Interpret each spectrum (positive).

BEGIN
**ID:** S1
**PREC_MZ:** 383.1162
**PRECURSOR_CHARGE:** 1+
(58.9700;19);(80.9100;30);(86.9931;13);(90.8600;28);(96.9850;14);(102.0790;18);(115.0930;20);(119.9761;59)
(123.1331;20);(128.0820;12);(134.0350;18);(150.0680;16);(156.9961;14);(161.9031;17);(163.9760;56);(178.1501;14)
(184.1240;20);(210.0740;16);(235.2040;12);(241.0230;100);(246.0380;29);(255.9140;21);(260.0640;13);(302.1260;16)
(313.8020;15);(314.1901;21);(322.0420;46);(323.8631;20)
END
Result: Ranked ion formulas (unconfirmed): C20H20N2O4P+, score 0.21. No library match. RT 7.4 min.

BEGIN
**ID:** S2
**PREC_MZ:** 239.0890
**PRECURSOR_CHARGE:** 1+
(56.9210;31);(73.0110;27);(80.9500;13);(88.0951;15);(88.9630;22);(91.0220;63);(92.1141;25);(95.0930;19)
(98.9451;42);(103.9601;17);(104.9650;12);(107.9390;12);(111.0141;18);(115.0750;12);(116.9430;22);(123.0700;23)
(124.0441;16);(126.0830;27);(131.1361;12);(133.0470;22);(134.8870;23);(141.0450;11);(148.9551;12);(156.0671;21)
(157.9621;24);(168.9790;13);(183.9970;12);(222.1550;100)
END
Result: No formula scored well. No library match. RT 7.4 min.

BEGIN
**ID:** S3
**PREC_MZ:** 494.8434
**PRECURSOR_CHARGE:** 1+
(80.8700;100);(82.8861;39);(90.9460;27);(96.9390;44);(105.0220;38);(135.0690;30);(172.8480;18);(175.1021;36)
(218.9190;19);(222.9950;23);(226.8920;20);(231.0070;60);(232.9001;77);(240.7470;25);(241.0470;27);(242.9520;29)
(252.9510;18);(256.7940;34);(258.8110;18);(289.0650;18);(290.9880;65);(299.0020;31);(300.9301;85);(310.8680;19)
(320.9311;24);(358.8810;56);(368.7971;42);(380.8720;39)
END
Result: Likely inorganic or metal-containing ion. RT 7.4 min.

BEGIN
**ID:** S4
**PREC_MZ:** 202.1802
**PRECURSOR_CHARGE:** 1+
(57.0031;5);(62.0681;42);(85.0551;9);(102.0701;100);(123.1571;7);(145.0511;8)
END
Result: Best ion formula, uncertain: C11H24NO2+. Much of the strong signal is not assigned to this ion. RT 7.4 min.

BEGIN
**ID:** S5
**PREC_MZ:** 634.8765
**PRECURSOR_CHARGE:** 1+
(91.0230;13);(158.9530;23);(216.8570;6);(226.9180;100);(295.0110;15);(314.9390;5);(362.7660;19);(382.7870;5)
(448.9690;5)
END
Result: Likely inorganic or metal-containing ion. RT 7.4 min.

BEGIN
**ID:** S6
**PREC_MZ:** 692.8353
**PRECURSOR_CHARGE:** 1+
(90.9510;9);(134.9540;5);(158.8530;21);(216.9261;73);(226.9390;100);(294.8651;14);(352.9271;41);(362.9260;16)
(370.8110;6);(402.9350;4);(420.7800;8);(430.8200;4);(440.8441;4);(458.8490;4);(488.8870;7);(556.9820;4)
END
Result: Likely inorganic or metal-containing ion. RT 7.4 min.

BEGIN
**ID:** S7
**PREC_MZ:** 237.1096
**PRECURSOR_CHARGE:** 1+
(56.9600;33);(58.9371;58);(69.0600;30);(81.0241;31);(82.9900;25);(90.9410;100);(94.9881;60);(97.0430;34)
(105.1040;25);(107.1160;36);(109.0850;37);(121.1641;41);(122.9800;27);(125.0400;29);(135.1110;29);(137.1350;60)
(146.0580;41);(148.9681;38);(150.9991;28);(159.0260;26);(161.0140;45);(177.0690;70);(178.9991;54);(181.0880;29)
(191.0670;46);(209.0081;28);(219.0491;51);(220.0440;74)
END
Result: Mass differences fit C2H6O to 191.0670. No formula scored well. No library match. RT 7.4 min.

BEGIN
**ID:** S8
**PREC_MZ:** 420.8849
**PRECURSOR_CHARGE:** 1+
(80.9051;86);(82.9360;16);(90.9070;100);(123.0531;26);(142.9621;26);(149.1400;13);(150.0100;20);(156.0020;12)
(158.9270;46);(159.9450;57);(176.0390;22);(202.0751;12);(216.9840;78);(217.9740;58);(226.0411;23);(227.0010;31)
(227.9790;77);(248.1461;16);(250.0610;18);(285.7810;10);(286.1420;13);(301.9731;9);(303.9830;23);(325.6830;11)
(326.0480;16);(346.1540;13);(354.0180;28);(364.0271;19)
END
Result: Likely inorganic or metal-containing ion. This scan alone may not settle the call. RT 7.4 min.

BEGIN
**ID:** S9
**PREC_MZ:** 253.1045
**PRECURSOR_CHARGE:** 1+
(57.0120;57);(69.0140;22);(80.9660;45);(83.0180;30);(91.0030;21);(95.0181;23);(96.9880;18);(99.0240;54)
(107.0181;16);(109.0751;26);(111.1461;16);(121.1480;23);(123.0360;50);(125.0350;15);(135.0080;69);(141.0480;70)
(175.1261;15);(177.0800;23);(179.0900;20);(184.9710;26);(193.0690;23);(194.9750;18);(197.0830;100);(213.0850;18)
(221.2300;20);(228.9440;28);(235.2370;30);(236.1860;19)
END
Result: No formula scored well. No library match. RT 7.4 min.

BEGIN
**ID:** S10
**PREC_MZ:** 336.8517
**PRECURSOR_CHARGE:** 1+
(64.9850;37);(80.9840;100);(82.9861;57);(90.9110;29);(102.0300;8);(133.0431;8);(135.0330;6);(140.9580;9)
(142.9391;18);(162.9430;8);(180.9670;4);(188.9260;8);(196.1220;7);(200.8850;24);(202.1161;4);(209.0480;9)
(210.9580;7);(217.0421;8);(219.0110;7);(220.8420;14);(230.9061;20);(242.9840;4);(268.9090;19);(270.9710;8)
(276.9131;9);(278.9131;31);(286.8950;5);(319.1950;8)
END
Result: Likely inorganic or metal-containing ion. RT 7.4 min.

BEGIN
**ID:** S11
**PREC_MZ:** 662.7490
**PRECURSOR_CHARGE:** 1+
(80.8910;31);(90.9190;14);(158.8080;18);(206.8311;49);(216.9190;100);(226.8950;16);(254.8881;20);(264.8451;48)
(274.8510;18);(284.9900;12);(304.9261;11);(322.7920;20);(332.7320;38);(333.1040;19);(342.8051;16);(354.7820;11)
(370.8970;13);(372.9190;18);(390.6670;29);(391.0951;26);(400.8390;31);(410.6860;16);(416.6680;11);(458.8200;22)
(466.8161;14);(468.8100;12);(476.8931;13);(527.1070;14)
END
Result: Likely inorganic or metal-containing ion. RT 7.4 min.

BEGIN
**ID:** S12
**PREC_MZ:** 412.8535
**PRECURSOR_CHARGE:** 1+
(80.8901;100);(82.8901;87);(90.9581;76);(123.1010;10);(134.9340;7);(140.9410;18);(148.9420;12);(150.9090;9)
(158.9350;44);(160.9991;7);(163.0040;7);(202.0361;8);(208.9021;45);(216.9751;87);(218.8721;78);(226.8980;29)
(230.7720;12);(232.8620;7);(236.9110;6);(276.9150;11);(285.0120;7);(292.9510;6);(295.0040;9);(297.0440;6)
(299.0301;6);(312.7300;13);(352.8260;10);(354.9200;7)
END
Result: Likely inorganic or metal-containing ion. RT 7.4 min.

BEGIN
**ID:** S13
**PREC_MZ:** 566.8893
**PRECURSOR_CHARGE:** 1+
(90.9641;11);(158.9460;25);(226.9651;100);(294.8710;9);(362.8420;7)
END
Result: Likely inorganic or metal-containing ion. RT 7.4 min.

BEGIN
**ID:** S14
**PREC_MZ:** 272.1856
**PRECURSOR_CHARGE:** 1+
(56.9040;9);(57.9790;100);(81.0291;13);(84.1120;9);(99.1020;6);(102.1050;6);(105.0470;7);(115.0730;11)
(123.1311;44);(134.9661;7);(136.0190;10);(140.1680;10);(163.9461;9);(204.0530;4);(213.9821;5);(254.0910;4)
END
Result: Composition C14H26NO4+; not identified further. This scan alone may not settle the call. Much of the strong signal is not assigned to this ion. RT 7.4 min.

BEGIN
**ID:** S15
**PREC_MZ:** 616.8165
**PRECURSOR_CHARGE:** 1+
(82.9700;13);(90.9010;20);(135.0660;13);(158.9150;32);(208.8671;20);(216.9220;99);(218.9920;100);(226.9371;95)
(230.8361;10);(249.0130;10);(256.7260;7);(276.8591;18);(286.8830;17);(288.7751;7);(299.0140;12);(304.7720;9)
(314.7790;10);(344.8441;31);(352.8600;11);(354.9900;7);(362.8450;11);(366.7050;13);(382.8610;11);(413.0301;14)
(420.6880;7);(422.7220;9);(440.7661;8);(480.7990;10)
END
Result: Likely inorganic or metal-containing ion. RT 7.4 min.

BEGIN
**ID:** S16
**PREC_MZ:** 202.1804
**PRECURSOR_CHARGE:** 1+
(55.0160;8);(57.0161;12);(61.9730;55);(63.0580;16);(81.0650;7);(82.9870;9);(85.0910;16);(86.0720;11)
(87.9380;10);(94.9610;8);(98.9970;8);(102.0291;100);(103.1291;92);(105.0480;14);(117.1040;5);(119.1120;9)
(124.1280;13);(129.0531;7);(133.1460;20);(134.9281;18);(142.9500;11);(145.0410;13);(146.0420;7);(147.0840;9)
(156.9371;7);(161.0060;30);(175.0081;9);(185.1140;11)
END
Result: Best ion formula, uncertain: C11H24NO2+. Much of the strong signal is not assigned to this ion. RT 7.4 min.

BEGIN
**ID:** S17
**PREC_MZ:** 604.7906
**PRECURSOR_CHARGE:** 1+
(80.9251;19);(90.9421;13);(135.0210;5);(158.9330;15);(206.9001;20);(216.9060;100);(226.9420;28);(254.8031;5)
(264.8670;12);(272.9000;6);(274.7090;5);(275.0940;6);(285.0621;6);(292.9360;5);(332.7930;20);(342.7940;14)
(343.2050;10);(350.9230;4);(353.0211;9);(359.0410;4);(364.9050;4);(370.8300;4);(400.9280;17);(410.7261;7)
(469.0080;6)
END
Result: Likely inorganic or metal-containing ion. RT 7.4 min.

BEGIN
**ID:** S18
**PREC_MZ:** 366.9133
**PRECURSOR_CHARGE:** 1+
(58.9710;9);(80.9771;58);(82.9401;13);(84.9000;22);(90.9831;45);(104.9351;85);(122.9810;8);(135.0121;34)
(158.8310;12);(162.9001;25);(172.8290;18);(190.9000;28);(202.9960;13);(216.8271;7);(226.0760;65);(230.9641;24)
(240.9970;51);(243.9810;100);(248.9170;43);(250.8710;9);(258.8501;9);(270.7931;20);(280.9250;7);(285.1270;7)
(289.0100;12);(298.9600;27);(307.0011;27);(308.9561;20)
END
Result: Likely inorganic or metal-containing ion. RT 7.4 min.

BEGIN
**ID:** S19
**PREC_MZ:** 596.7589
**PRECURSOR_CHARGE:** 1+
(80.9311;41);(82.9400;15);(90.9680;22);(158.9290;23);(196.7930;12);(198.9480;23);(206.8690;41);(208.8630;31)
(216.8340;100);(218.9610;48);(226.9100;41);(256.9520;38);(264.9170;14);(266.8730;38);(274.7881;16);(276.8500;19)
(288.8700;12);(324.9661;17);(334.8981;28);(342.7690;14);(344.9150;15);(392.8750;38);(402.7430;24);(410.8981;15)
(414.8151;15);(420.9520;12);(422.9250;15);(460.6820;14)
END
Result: Likely inorganic or metal-containing ion. RT 7.4 min.

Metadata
Species: Homo sapiens
Acquired on: Orbitrap Eclipse
Run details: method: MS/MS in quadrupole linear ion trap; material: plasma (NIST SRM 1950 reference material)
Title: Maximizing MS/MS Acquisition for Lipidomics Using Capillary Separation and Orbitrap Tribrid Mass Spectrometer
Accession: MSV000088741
